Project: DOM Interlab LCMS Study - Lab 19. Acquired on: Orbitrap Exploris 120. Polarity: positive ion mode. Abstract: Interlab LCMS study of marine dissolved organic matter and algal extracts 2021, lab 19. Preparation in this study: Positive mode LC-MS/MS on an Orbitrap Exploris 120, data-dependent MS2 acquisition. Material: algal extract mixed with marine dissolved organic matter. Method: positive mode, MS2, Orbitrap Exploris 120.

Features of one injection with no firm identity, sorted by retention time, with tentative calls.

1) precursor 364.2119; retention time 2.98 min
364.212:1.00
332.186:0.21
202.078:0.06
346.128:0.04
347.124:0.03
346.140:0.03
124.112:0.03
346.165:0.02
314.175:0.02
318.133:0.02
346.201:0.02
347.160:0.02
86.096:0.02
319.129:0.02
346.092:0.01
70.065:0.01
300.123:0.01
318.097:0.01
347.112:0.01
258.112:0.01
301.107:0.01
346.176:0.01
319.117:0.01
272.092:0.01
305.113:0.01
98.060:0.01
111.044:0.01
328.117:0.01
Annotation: C20H30NO5+; most likely C20H29NO5 as [M+H]+. No structure assigned.
Peak formulas, by exact mass: 364.212 C20H30NO5+ precursor; 346.201 C20H28NO4+ (loss of H2O); 332.186 C19H26NO4+ (loss of CH4O); 314.175 C19H24NO3+ (loss of CH6O2); 124.112 C8H14N+; 111.044 C6H7O2+; 98.060 C5H8NO+; 86.096 C5H12N+; 70.065 C4H8N+

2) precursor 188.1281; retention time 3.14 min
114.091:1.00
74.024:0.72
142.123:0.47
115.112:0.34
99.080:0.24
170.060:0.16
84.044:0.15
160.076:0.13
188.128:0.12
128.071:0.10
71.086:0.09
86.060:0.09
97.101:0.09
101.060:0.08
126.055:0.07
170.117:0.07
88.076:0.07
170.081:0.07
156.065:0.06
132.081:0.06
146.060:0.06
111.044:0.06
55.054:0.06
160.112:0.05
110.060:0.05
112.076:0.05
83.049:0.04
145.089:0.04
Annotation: Tentatively 2-amino-4-oxononanoic acid, CCCCCC(=O)CC(N)C(=O)O (C9H17NO3, [M+H]+).
Peak formulas, by exact mass: 188.128 C9H18NO3+ precursor; 170.117 C9H16NO2+ (loss of H2O); 142.123 C8H16NO+ (loss of CH2O2); 128.071 C6H10NO2+ (loss of C3H8O); 126.055 C6H8NO2+ (loss of C3H10O); 115.112 C7H15O+ (loss of C2H3NO2); 114.091 C6H12NO+ (loss of C3H6O2); 112.076 C6H10NO+ (loss of C3H8O2); 111.044 C6H7O2+ (loss of C3H11NO); 110.060 C6H8NO+ (loss of C3H10O2); 101.060 C5H9O2+ (loss of C4H9NO); 99.080 C6H11O+ (loss of C3H7NO2); 97.101 C7H13+ (loss of C2H5NO3); 88.076 C4H10NO+; 86.060 C4H8NO+; 84.044 C4H6NO+; 83.049 C5H7O+; 74.024 C2H4NO2+; 71.086 C5H11+; 55.054 C4H7+
Ranked candidates for C9H17NO3 [M+H]+: 63% 2-amino-4-oxononanoic acid, CCCCCC(=O)CC(N)C(=O)O; 37% other

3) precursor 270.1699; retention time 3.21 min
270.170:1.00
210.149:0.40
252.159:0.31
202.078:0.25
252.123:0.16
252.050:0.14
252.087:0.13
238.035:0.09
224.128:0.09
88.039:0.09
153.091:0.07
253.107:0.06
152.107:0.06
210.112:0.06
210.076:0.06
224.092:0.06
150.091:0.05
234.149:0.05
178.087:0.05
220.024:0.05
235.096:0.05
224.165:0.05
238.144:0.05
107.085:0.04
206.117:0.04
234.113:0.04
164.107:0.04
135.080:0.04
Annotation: C14H24NO4+; most likely C14H23NO4 as [M+H]+. No structure assigned.
Peak formulas, by exact mass: 270.170 C14H24NO4+ precursor; 252.159 C14H22NO3+ (loss of H2O); 238.144 C13H20NO3+ (loss of CH4O); 234.149 C14H20NO2+ (loss of 2 H2O); 224.165 C13H22NO2+ (loss of CH2O2); 224.128 C12H18NO3+ (loss of C2H6O); 210.149 C12H20NO2+ (loss of C2H4O2); 210.112 C11H16NO3+ (loss of C3H8O); 206.117 C12H16NO2+ (loss of C2H8O2); 164.107 C10H14NO+; 153.091 C9H13O2+; 152.107 C9H14NO+; 150.091 C9H12NO+; 135.080 C9H11O+; 107.085 C8H11+; 88.039 C3H6NO2+

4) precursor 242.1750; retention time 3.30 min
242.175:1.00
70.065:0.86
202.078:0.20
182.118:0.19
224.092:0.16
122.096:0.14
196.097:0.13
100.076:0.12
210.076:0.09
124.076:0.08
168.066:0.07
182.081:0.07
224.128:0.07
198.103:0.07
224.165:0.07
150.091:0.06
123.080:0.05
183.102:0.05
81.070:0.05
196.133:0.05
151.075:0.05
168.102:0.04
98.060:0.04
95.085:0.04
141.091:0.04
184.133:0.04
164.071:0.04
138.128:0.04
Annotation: Tentative composition C13H24NO3+.
Peak formulas, by exact mass: 242.175 C13H24NO3+ precursor; 224.165 C13H22NO2+ (loss of H2O); 196.133 C11H18NO2+ (loss of C2H6O); 184.133 C10H18NO2+ (loss of C3H6O); 183.102 C10H15O3+ (loss of C3H9N); 182.118 C10H16NO2+ (loss of C3H8O); 168.102 C9H14NO2+ (loss of C4H10O); 141.091 C8H13O2+; 138.128 C9H16N+; 124.076 C7H10NO+; 122.096 C8H12N+; 100.076 C5H10NO+; 98.060 C5H8NO+; 95.085 C7H11+; 81.070 C6H9+; 70.065 C4H8N+

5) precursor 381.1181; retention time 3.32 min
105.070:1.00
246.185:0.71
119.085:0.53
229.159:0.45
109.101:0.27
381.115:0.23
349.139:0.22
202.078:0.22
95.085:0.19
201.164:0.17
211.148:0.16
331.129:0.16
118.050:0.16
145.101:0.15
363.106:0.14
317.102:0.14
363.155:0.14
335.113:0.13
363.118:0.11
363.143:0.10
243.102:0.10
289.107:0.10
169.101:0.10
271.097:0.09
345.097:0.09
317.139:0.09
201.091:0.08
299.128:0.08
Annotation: Neutral losses: CH2O2 to 335.113, CH2O2 + H2O to 317.102. Small ions: 169.101 C13H13+, 145.101 C11H13+, 119.085 C9H11+, 118.050 C4H8NO3+, 109.101 C8H13+, 105.070 C8H9+, 95.085 C7H11+. Formula: undetermined. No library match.

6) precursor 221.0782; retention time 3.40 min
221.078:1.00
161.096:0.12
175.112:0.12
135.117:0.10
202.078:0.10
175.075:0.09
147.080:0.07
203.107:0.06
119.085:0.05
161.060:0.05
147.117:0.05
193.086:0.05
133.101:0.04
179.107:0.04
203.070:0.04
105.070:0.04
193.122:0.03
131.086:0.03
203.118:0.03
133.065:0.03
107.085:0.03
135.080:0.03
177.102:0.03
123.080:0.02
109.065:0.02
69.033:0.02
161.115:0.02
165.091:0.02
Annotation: Tentative composition C10H14NaO4+.

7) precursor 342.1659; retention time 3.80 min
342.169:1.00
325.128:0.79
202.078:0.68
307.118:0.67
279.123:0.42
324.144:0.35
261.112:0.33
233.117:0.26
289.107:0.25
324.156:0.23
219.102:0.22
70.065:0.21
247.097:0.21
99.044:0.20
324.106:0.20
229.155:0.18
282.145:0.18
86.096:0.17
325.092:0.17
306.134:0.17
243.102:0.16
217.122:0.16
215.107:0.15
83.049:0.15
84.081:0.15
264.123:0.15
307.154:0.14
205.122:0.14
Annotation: Neutral losses: H2O to 324.156, C2H4O2 to 282.145. Small ions: 99.044 C5H7O2+, 86.096 C5H12N+, 84.081 C5H10N+, 83.049 C5H7O+, 70.065 C4H8N+. Often a marker: 86.096 (leucine or isoleucine immonium), 84.081 (lysine or pipecolate immonium), 70.065 (proline immonium); isomers are possible. Formula: undetermined. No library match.

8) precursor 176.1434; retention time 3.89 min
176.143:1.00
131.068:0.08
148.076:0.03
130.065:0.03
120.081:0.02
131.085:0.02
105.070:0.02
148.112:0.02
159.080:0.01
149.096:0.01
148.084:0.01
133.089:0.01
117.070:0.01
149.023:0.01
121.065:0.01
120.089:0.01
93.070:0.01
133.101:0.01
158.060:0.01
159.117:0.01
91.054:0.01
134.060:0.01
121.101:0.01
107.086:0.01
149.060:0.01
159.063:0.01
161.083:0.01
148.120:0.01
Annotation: Tentative composition C12H18N+. This spectrum alone may not be enough to confirm it.

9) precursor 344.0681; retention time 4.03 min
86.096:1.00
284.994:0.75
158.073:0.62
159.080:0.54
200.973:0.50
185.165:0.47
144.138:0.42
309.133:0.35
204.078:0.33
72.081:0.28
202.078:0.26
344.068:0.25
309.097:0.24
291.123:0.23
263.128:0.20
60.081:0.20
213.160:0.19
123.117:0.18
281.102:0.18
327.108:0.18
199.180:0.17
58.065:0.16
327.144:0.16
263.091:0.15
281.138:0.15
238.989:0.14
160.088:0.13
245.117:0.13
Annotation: Reads as metal adduct ion.

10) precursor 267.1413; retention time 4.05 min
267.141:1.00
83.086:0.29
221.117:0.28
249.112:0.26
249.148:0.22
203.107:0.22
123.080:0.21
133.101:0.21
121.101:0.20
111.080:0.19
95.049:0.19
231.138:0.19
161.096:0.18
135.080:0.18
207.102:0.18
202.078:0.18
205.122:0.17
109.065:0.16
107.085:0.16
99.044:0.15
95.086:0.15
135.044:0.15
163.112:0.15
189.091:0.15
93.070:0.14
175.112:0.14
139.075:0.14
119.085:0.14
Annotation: Tentative composition C15H23O2S+. This spectrum alone may not be enough to confirm it.
Peak formulas, by exact mass: 267.141 C15H23O2S+ precursor; 231.138 C15H19O2+ (loss of H4S); 205.122 C13H17O2+ (loss of C2H6S); 203.107 C13H15O2+ (loss of C2H8S); 189.091 C12H13O2+ (loss of C3H10S); 175.112 C12H15O+ (loss of C3H8OS); 163.112 C11H15O+; 161.096 C11H13O+; 139.075 C8H11O2+; 135.080 C9H11O+; 135.044 C8H7O2+; 133.101 C10H13+; 119.085 C9H11+; 111.080 C7H11O+; 109.065 C7H9O+; 107.085 C8H11+; 99.044 C5H7O2+; 95.086 C7H11+; 95.049 C6H7O+; 93.070 C7H9+; 83.086 C6H11+

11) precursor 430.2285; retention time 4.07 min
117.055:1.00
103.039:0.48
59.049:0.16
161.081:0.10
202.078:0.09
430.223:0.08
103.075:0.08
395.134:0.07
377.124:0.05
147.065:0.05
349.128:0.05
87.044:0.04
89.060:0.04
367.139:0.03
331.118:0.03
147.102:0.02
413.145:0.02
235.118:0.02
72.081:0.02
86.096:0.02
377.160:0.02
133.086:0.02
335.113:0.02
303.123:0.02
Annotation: Likely COC(=O)COCCOCCOCCOCCOCCOCCOCC(=O)O (C17H32O11, [M+NH4]+). Likely class: Carboxylic acids and derivatives.
Peak formulas, by exact mass: 161.081 C7H13O4+ from *CCOCCOCC(=O)OC; 147.065 C6H11O4+; 117.055 C5H9O3+ from *CCOCC(=O)OC; 103.075 C5H11O2+; 103.039 C4H7O3+; 87.044 C4H7O2+; 59.049 C3H7O+
Ranked candidates for C17H32O11 [M+NH4]+: 72% COC(=O)COCCOCCOCCOCCOCCOCCOCC(=O)O; 28% other

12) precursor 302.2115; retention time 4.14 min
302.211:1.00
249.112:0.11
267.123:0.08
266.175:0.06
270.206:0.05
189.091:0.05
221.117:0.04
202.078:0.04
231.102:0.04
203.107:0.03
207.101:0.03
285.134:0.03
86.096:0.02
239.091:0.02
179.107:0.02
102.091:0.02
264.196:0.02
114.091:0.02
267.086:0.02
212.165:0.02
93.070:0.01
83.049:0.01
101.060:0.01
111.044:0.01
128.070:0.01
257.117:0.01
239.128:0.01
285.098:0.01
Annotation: Small ions: 128.070 C6H10NO2+, 114.091 C6H12NO+, 111.044 C6H7O2+, 102.091 C5H12NO+, 101.060 C5H9O2+, 93.070 C7H9+, 86.096 C5H12N+, 83.049 C5H7O+. Often a marker: 86.096 (leucine or isoleucine immonium); isomers are possible. Formula: undetermined. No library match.

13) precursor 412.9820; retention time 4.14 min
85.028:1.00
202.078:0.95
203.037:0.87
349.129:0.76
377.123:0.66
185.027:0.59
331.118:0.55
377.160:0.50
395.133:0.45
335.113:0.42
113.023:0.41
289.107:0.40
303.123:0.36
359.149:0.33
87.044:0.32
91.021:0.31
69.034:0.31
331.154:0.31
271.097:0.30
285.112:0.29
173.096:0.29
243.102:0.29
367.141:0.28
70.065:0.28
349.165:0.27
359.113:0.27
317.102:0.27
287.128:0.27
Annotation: Small ions: 113.023 C5H5O3+, 87.044 C4H7O2+, 85.028 C4H5O2+, 70.065 C4H8N+, 69.034 C4H5O+. Often a marker: 70.065 (proline immonium); isomers are possible. Formula: undetermined. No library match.

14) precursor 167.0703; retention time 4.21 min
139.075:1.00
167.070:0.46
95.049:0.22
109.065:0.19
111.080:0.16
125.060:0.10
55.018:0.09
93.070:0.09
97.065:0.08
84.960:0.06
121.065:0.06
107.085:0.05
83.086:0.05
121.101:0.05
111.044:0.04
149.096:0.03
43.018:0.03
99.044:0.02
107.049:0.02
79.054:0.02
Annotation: C9H11O3+; most likely C9H10O3 as [M+H]+. No structure assigned.
Peak formulas, by exact mass: 167.070 C9H11O3+ precursor; 139.075 C8H11O2+ (loss of CO); 125.060 C7H9O2+ (loss of C2H2O); 121.065 C8H9O+ (loss of CH2O2); 111.080 C7H11O+ (loss of C2O2); 111.044 C6H7O2+ (loss of C3H4O); 109.065 C7H9O+ (loss of C2H2O2); 97.065 C6H9O+ (loss of C3H2O2); 95.049 C6H7O+ (loss of C3H4O2); 93.070 C7H9+ (loss of C2H2O3); 83.086 C6H11+ (loss of C3O3); 55.018 C3H3O+

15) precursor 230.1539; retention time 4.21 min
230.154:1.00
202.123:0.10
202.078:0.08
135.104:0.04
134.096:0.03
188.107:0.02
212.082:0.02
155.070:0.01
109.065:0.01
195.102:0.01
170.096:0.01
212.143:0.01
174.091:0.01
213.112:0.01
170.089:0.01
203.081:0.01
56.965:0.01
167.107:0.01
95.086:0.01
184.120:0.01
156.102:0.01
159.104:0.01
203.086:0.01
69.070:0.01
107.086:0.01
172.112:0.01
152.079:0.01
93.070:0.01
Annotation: Neutral losses: H2O to 212.143, C2H4 to 202.123, C3H6 to 188.107, C4H8 to 174.091. Small ions: 172.112 C12H14N+, 170.096 C12H12N+, 134.096 C9H12N+, 109.065 C7H9O+, 107.086 C8H11+, 95.086 C7H11+, 93.070 C7H9+, 69.070 C5H9+. Formula: undetermined. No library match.

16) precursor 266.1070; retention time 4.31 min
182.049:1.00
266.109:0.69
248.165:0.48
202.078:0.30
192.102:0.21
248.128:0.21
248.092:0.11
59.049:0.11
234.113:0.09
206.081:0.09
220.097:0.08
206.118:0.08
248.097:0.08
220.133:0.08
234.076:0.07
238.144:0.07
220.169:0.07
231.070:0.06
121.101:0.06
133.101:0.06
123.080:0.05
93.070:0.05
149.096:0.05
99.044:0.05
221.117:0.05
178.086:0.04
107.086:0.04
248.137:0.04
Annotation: C11H16N5OS+; most likely C11H15N5OS as [M+H]+. No structure assigned.

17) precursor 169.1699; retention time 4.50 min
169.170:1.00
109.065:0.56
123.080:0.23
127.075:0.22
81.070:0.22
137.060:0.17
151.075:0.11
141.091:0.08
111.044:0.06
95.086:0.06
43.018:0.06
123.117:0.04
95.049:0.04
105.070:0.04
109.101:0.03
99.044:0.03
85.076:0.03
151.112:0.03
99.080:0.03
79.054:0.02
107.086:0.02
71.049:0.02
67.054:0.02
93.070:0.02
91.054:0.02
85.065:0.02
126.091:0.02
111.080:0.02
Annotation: Small ions: 109.101 C8H13+, 95.086 C7H11+, 85.076 C4H9N2+, 81.070 C6H9+. Formula: undetermined. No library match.

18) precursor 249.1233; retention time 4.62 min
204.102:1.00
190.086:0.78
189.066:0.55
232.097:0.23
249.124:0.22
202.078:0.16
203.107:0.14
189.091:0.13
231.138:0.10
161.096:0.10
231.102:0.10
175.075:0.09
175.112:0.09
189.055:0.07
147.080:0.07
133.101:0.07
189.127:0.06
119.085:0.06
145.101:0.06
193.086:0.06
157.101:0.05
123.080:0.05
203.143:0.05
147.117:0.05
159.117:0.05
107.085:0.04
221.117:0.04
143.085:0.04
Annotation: Tentative composition C13H17N2O3+. This spectrum alone may not be enough to confirm it.
Peak formulas, by exact mass: 249.124 C13H17N2O3+ precursor; 232.097 C13H14NO3+ (loss of NH3); 204.102 C12H14NO2+ (loss of CH3NO); 193.086 C11H13O3+ (loss of C2H4N2); 190.086 C11H12NO2+ (loss of C2H5NO); 189.091 C12H13O2+ (loss of CH4N2O); 189.066 C10H9N2O2+ (loss of C3H8O); 189.055 C11H9O3+ (loss of C2H8N2); 175.112 C12H15O+ (loss of CH2N2O2); 175.075 C11H11O2+ (loss of C2H6N2O); 161.096 C11H13O+ (loss of C2H4N2O2); 159.117 C12H15+ (loss of CH2N2O3); 157.101 C12H13+ (loss of CH4N2O3); 147.117 C11H15+; 147.080 C10H11O+; 145.101 C11H13+; 143.085 C11H11+; 133.101 C10H13+; 119.085 C9H11+; 107.085 C8H11+

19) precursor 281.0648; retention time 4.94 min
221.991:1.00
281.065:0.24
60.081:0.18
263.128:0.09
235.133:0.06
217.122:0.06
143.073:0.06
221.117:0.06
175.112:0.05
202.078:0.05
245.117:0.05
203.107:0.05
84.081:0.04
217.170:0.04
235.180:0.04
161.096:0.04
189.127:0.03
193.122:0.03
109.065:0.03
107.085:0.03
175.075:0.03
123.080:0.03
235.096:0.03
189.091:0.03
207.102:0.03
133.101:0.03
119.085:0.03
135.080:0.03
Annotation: C13H18BrN2+; most likely C13H18BrN2 as [M]+. No structure assigned.
Peak formulas, by exact mass: 281.065 C13H18BrN2+ precursor; 221.991 C10H9BrN+ (loss of C3H9N); 84.081 C5H10N+; 60.081 C3H10N+
Ranked candidates for C13H18BrN2 [M]+: 16% 2-(5-bromo-1H-indol-3-yl)ethyl-trimethylazanium, C[N+](C)(C)CCc1c[nH]c2ccc(Br)cc12; 5% C[N+](C)(C)CCc1c[nH]c2cc(Br)ccc12 (in silico); 79% other
